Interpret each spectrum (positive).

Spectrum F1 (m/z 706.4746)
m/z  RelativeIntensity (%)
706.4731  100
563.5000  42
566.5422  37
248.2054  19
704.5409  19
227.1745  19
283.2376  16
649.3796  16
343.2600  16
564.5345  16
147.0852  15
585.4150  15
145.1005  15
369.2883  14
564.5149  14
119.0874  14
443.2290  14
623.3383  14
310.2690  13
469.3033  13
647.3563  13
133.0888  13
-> Tentative composition C36H68NO12+. This spectrum alone may not be enough to confirm it. Some main peaks are unassigned, so the spectrum may be mixed. RT = 405 s

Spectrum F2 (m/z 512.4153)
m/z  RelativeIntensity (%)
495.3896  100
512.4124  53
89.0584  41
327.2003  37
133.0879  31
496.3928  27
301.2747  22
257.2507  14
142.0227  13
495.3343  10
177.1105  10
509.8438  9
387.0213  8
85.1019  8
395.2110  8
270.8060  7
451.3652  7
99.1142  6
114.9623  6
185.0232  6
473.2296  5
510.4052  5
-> Tentative composition C26H58NO8+. This scan alone may not settle the call. RT = 394 s.
Fragment ions: 85.1019 = C6H13+; 327.2003 = C14H31O8+; 495.3896 = C26H55O8+ (NH3 lost)

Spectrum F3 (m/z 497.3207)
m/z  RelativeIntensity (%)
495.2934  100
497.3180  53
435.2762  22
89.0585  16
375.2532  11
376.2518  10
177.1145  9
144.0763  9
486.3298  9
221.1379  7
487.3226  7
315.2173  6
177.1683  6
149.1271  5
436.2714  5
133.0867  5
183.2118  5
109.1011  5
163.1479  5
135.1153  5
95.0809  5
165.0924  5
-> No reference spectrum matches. No confident formula. Fragments with one fitting formula: 163.1479 C12H19+, 144.0763 C5H10N3O2+, 109.1011 C8H13+. RT = 404 s

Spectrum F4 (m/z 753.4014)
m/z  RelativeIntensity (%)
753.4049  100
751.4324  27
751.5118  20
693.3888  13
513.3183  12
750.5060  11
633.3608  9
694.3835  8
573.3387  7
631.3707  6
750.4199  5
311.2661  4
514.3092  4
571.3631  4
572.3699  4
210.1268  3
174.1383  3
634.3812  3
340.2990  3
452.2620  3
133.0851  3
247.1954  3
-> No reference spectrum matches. No confident formula. Neutral losses: C6H12O6 to 573.3387. RT = 401 s

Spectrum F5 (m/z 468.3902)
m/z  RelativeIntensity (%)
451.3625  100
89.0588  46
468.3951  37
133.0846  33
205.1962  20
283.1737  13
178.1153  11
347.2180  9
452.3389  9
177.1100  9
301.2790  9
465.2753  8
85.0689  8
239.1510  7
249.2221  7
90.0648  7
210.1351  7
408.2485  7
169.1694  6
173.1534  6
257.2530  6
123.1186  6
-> Ion C24H54NO7+, likely [M+NH4]+ of C24H50O7; structure open. This scan alone may not settle the call. RT = 395 s.
Structure candidates for C24H50O7 [M+NH4]+, most likely first: Hexaethylene glycol monododecyl ether, CCCCCCCCCCCCOCCOCCOCCOCCOCCOCCO (0.24); none of these (0.76)
Fragment ions: 173.1534 = C10H21O2+; 249.2221 = C17H29O+; 283.1737 = C12H27O7+; 451.3625 = C24H51O7+ (NH3 lost)

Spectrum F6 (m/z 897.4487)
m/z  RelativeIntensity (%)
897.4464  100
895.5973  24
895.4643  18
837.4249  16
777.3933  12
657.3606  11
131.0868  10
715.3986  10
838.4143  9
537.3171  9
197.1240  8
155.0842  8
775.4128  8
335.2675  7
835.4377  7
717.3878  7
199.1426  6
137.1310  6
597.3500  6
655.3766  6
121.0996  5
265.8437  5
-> Tentative composition C43H70NaO18+. This scan alone may not settle the call. RT = 403 s

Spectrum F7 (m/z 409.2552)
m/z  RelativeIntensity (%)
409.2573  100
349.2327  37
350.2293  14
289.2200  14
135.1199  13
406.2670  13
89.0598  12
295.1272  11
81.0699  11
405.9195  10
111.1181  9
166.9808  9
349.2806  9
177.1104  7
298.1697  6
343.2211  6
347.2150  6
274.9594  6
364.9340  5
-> Tentative composition C21H38NaO6+. This scan alone may not settle the call. RT = 398 s

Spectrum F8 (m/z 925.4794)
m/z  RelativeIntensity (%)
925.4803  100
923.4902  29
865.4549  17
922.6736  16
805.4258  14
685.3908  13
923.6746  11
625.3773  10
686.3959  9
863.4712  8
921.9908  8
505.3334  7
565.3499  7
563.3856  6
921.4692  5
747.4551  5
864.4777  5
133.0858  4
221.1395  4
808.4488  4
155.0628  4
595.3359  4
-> Tentative composition C45H74NaO18+. This scan alone may not settle the call. RT = 406 s.
Fragment ions: 133.0858 = C6H13O3+; 565.3499 = C33H50NaO6+; 685.3908 = C37H58NaO10+; 686.3959 = C37H59NaO10+•; 747.4551 = C38H67O14+; 863.4712 = C44H72NaO15+ (CH2O3 lost); 864.4777 = C44H73NaO15+•; 865.4549 = C43H70NaO16+ (C2H4O2 lost); 925.4803 = C45H74NaO18+ (precursor)

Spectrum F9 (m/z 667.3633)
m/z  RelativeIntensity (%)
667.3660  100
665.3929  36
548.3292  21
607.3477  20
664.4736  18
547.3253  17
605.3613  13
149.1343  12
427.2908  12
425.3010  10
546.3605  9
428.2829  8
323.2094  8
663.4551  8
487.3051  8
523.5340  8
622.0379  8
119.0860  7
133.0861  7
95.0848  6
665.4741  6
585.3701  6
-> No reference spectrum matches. No confident formula. Fragments with one fitting formula: 133.0861 C6H13O3+, 119.0860 C9H11+, 95.0848 C7H11+. Possible markers: 133.0861 (polyethylene glycol unit). RT = 400 s

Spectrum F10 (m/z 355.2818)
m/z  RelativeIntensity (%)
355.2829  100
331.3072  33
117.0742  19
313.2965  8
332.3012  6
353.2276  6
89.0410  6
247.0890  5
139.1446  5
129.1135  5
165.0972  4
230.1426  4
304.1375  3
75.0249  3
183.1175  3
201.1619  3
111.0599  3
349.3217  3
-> Tentative composition C21H39O4+. This scan alone may not settle the call. RT = 403 s

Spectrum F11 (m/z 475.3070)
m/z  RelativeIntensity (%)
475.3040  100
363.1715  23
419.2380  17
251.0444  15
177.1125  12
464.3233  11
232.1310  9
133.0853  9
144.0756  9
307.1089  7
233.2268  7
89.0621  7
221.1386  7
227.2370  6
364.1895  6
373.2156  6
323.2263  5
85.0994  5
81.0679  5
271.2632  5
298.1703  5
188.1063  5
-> Tentative composition C28H43O6+. This scan alone may not settle the call. RT = 404 s

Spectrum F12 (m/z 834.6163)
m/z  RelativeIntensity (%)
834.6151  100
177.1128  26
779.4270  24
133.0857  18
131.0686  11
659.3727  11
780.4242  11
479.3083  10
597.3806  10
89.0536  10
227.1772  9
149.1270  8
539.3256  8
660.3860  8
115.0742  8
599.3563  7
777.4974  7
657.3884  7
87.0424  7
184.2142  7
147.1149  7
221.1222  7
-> Tentative composition C41H88NO15+. This scan alone may not settle the call. RT = 406 s

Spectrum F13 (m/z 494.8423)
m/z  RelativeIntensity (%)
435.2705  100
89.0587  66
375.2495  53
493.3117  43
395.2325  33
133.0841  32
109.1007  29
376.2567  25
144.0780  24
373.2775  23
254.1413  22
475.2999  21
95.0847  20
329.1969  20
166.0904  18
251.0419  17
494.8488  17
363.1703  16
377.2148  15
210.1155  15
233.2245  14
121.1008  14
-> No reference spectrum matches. No confident formula. Fragments with one fitting formula: 121.1008 C9H13+, 109.1007 C8H13+, 95.0847 C7H11+, 89.0587 C4H9O2+. Possible markers: 89.0587 (polyethylene glycol unit). RT = 404 s

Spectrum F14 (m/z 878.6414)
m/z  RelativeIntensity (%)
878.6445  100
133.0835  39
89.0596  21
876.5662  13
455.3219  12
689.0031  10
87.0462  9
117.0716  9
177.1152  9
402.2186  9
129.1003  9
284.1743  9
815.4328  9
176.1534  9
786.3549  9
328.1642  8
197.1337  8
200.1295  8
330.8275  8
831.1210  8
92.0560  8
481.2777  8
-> Tentative composition C43H92NO16+. This scan alone may not settle the call. RT = 405 s

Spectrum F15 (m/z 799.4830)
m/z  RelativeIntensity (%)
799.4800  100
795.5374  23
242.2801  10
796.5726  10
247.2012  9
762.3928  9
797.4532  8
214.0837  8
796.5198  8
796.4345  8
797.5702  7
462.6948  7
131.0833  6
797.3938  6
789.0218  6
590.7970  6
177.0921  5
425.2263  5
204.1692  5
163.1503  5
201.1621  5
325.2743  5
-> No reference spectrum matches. No confident formula. RT = 401 s

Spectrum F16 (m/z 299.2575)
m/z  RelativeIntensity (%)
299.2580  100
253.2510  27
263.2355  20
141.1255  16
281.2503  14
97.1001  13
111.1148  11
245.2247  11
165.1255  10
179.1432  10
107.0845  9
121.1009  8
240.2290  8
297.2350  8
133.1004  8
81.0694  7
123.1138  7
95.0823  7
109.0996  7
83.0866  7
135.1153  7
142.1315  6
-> Composition C18H35O3+; not identified further. This scan alone may not settle the call. RT = 398 s

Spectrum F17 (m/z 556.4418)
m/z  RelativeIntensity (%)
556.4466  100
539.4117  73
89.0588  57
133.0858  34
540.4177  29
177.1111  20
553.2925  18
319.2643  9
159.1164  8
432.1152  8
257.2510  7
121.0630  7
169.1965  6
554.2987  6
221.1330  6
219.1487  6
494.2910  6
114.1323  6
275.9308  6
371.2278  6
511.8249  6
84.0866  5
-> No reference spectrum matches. No confident formula. Fragments with one fitting formula: 159.1164 C12H15+, 89.0588 C4H9O2+. Possible markers: 89.0588 (polyethylene glycol unit). RT = 393 s

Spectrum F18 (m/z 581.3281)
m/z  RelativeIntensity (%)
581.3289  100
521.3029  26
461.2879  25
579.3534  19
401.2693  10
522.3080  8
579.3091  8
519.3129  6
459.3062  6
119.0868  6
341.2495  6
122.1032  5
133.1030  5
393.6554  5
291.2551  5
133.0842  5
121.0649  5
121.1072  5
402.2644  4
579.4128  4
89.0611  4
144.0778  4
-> Tentative composition C29H50NaO10+. This scan alone may not settle the call. RT = 399 s

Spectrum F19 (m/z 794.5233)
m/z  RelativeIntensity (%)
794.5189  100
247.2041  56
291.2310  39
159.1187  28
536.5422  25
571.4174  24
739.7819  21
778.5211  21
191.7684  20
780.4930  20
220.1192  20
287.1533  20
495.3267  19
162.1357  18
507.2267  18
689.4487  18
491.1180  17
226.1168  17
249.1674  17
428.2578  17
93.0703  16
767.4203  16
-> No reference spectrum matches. No confident formula. Fragments with one fitting formula: 93.0703 C7H9+. RT = 400 s

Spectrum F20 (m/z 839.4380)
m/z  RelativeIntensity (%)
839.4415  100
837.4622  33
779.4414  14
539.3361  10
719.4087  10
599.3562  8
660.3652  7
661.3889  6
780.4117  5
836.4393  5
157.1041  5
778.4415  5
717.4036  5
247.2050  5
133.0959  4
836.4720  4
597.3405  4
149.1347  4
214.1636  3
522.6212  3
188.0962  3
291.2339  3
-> Tentative composition C41H68NaO16+. This scan alone may not settle the call. RT = 402 s

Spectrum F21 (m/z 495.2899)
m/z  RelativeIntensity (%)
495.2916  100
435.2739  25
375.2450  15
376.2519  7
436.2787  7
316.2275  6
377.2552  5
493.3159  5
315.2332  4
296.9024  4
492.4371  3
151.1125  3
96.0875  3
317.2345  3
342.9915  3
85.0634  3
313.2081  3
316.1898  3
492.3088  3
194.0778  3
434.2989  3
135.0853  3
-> Tentative composition C25H44NaO8+. This scan alone may not settle the call. RT = 400 s

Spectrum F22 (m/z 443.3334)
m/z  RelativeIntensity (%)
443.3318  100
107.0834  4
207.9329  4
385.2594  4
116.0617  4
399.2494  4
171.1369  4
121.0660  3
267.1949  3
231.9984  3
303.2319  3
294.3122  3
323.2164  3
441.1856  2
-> Tentative composition C23H48NaO6+. Another ion of the same compound would help confirm this. RT = 403 s

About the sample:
Species: Homo sapiens
Acquired on: maXis impact HD
Study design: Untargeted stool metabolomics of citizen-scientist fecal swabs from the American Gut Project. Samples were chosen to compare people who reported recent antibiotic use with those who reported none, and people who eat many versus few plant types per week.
Material: stool (fecal swab)
Extract: 90% ethanol-water
Method: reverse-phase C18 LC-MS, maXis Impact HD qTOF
Dataset: American Gut Phase 1 - Metabolomics
Accession: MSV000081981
